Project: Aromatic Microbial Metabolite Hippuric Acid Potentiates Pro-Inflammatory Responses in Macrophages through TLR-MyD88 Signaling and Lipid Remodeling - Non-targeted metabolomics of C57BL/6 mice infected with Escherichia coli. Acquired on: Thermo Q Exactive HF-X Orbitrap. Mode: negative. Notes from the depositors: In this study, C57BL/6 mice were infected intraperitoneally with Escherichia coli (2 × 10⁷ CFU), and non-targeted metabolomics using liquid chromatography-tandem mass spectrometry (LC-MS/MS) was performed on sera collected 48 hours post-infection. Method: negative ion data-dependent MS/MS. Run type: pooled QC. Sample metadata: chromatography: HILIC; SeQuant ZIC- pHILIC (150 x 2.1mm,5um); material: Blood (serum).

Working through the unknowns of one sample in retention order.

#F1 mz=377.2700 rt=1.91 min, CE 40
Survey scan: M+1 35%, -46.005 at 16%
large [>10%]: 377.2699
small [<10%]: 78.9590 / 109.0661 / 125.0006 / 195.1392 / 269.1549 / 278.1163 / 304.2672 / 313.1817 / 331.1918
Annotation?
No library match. No formula scored well.

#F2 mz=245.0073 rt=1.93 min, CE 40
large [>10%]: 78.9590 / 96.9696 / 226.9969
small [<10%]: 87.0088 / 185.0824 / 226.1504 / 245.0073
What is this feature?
Likely formula C5H11O9P ([M-H]-, ion C5H10O9P-). Estimated probability 0.85.
Annotated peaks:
78.9590 = O3P-
87.0088 = C3H3O3-
96.9696 = H2O4P-
226.9969 = C5H8O8P- loss of H2O
245.0073 = C5H10O9P- precursor

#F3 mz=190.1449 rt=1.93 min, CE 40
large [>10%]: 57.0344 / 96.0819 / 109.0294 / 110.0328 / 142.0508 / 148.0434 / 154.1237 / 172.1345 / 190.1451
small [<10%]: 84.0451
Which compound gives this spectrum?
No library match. No formula scored well. Mass differences fit H2O to 172.1345, 2 H2O to 154.1237.
